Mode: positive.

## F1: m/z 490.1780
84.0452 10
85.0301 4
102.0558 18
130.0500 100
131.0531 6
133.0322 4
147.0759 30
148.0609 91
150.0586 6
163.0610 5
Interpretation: Likely magnesium adduct ion: MgC17H30N4O11+. Confidence 0.56. RT = 0.3 min

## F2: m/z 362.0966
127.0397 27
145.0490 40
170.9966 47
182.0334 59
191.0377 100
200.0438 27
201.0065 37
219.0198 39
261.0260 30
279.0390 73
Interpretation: Losses from the precursor: C6H10O5 to 200.0438, C6H12O6 to 182.0334. Fragments with one fitting formula: 127.0397 C6H7O3+. No confident formula. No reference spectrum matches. RT = 0.4 min

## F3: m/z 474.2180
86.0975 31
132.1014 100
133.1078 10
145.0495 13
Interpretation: Best ion formula, uncertain: C18H36NO13+. Another ion of the same compound would help confirm this. Confidence 0.73. RT = 0.4 min.
Peak assignments: 145.0495: C6H9O4+; 132.1014: C6H14NO2+; 86.0975: C5H12N+

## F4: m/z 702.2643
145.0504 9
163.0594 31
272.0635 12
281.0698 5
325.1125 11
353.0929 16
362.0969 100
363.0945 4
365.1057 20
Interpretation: No confident formula. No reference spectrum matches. RT = 0.6 min

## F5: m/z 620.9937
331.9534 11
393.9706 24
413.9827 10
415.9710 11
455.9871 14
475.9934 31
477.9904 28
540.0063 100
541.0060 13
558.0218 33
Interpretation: Likely inorganic or metal-containing ion. Confidence 0.80. RT = 3.1 min

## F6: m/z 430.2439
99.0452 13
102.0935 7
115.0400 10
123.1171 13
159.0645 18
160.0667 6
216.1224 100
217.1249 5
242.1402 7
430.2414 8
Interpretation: Best ion formula, uncertain: C21H36NO8+. This scan alone may not settle the call. Confidence 0.69. RT = 3.4 min.
Peak assignments: 430.2414: C21H36NO8+ precursor; 216.1224: C10H18NO4+; 159.0645: C7H11O4+; 123.1171: C9H15+; 115.0400: C5H7O3+

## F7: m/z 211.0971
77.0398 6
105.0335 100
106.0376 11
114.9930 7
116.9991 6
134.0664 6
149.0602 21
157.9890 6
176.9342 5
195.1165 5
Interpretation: [M+H]+ of C11H14O4, probably 2-(2-Hydroxyethoxy)ethyl benzoate, O=C(OCCOCCO)c1ccccc1. Likely class: Benzene and substituted derivatives. This scan alone may not settle the call. Confidence 0.70. RT = 3.7 min.
Candidates for C11H14O4 [M+H]+, with the chance of each: 2-(2-Hydroxyethoxy)ethyl benzoate, O=C(OCCOCCO)c1ccccc1 (70%); none of these (30%)
Peak assignments: 149.0602: C9H9O2+ (*CCOC(=O)c1ccccc1); 105.0335: C7H5O+ benzoyl

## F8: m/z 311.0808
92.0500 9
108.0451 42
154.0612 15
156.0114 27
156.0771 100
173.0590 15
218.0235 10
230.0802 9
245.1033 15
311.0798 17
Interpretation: [M+H]+ of C12H14N4O4S, probably Sulfadimethoxine, COc1cc(NS(=O)(=O)c2ccc(N)cc2)nc(OC)n1. Confidence 0.79. RT = 3.9 min.
Candidates for C12H14N4O4S [M+H]+, with the chance of each: Sulfadimethoxine, COc1cc(NS(=O)(=O)c2ccc(N)cc2)nc(OC)n1 (79%); sulphamoprine, COc1cc(OC)nc(NS(=O)(=O)c2ccc(N)cc2)n1 (9%); Sulfadoxine, COc1ncnc(NS(=O)(=O)c2ccc(N)cc2)c1OC (5%); none of these (7%)
Peak assignments: 311.0798: C12H15N4O4S+ precursor; 245.1033: C12H13N4O2+ loss of H2O2S; 218.0235: C6H8N3O4S+ (*S(=O)(=O)Nc1cc(OC)nc(OC)n1); 156.0771: C6H10N3O2+ (*Nc1cc(OC)nc(OC)n1); 156.0114: C6H6NO2S+ (*S(=O)(=O)c1ccc(N)cc1); 154.0612: C6H8N3O2+ (*Nc1cc(OC)nc(OC)n1); 108.0451: C6H6NO+; 92.0500: C6H6N+ (*c1ccc(N)cc1)

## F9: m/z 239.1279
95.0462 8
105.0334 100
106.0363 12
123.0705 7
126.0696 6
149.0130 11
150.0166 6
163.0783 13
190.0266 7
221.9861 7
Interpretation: C13H19O4+; most likely C13H18O4 as [M+H]+. No structure assigned. This scan alone may not settle the call. Confidence 0.75. RT = 4.5 min.
Candidates for C13H18O4 [M+H]+, with the chance of each: 1-(2-hydroxypropoxy)propan-2-yl benzoate, CC(O)COCC(C)OC(=O)c1ccccc1 (6%); 2-(2-hydroxypropoxy)propyl benzoate, CC(O)COC(C)COC(=O)c1ccccc1 (5%); 3-(3-hydroxypropoxy)propyl benzoate, O=C(OCCCOCCCO)c1ccccc1 (4%); none of these (85%)
Peak assignments: 105.0334: C7H5O+ loss of C6H14O3

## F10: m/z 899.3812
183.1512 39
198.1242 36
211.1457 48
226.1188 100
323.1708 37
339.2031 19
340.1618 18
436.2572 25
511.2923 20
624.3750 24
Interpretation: No confident formula. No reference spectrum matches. RT = 5.0 min

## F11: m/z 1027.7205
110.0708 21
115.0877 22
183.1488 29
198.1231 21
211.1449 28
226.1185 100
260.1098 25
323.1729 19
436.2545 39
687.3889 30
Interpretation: Fragments with one fitting formula: 110.0708 C5H8N3+. No confident formula. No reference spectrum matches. RT = 5.0 min

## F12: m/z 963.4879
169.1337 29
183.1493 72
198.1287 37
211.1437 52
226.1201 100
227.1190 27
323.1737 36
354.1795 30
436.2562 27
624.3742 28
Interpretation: Fragments with one fitting formula: 169.1337 C9H17N2O+. No confident formula. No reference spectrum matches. RT = 5.1 min

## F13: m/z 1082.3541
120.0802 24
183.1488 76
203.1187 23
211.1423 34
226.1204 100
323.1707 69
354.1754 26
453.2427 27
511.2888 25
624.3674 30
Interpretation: Fragments with one fitting formula: 120.0802 C8H10N+. No confident formula. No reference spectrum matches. RT = 5.1 min

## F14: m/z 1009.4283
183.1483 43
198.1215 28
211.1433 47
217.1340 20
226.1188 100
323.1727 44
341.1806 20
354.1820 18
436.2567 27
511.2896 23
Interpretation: No confident formula. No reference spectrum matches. RT = 5.1 min

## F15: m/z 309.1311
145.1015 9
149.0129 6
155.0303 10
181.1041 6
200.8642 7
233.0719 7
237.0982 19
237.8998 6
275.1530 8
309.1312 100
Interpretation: Best ion formula, uncertain: C14H22NaO6+. Another ion of the same compound would help confirm this. RT = 5.1 min

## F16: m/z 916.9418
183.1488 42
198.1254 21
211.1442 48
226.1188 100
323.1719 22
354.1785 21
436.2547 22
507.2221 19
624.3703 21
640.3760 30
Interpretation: No confident formula. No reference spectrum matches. RT = 5.1 min

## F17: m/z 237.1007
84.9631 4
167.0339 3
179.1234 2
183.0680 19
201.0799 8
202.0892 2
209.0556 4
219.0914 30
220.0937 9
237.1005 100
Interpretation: Losses from the precursor: H2O to 219.0914, 2 H2O to 201.0799. Formula candidates: C7H17N4O3S+ (score 0.21, explains 52%). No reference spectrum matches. RT = 5.1 min

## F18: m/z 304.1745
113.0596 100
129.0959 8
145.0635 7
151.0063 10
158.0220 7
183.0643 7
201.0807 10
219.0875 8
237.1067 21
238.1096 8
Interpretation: C14H26NO6+; most likely C14H22O6 as [M+NH4]+. No structure assigned. This scan alone may not settle the call. Confidence 0.81. RT = 5.1 min.
Candidates for C14H22O6 [M+NH4]+, with the chance of each: C=C(C)C(=O)OCCOCCOCCOC(=O)C(=C)C (45%); none of these (55%)
Peak assignments: 219.0875: C9H15O6+ loss of C5H11N; 113.0596: C6H9O2+ loss of C8H17NO4

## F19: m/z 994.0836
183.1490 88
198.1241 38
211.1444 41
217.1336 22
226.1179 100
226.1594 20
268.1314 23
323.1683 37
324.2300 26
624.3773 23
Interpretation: No confident formula. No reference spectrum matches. RT = 5.3 min

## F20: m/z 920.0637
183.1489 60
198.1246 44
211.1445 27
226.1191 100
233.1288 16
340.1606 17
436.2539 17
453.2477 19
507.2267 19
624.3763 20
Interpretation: No confident formula. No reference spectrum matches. RT = 5.3 min

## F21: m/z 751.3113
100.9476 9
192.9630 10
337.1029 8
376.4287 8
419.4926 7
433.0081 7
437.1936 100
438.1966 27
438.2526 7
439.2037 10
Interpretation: Formula candidates: C39H52N4O5PS2+ (score 0.11, explains 80%). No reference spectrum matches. RT = 5.9 min

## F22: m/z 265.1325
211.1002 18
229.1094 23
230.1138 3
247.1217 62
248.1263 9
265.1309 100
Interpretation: Losses from the precursor: H2O to 247.1217, 3 H2O to 211.1002. Formula candidates: C10H22N2O4P+ (score 0.36, explains 51%). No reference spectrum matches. RT = 6.1 min

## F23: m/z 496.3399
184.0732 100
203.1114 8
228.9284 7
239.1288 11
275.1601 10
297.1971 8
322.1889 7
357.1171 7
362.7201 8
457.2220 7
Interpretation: Best ion formula, uncertain: C24H51NO7P+. Confidence 0.78. RT = 6.4 min.
Peak assignments: 239.1288: C13H19O4+; 184.0732: C5H15NO4P+

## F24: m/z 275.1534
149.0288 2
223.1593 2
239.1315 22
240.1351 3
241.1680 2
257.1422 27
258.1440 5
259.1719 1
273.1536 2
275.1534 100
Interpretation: Losses from the precursor: H2O to 257.1422, 2 H2O to 239.1315. No confident formula. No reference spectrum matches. RT = 7.0 min

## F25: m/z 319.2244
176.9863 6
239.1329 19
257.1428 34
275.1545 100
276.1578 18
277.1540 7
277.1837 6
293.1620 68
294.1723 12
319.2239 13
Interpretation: Ion formula C18H32NaO3+; adduct and structure open. Another ion of the same compound would help confirm this. Some main peaks are unassigned, so the spectrum may be mixed. RT = 7.0 min

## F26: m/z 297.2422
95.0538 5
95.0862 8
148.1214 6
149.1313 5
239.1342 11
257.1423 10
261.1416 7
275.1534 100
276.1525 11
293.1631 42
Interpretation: Ion formula C18H33O3+; adduct and structure open. This scan alone may not settle the call. Some main peaks are unassigned, so the spectrum may be mixed. RT = 7.0 min

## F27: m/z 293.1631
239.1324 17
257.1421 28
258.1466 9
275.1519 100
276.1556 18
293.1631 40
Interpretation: Losses from the precursor: H2O to 275.1519, 2 H2O to 257.1421, 3 H2O to 239.1324. No confident formula. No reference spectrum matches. RT = 7.0 min

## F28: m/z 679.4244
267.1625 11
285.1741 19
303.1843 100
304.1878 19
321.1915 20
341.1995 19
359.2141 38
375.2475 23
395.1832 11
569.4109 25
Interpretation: Best ion formula, uncertain: C34H63O13+. Another ion of the same compound would help confirm this. Some main peaks are unassigned, so the spectrum may be mixed. RT = 7.3 min

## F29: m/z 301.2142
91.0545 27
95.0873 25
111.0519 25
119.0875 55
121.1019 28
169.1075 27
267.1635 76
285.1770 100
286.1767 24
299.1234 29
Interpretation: Best ion formula, uncertain: C20H29O2+. This scan alone may not settle the call. Some main peaks are unassigned, so the spectrum may be mixed. RT = 7.7 min

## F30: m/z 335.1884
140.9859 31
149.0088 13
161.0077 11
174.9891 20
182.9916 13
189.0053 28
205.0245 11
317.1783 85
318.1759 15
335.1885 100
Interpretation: Losses from the precursor: H2O to 317.1783. No confident formula. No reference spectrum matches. RT = 7.8 min

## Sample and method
Source: Homo sapiens
Mass spectrometer: maXis
Clinical group: healthy
Material: breast milk
Method: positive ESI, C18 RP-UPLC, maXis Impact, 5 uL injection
Extract: methanol-water (4:1)
Accession: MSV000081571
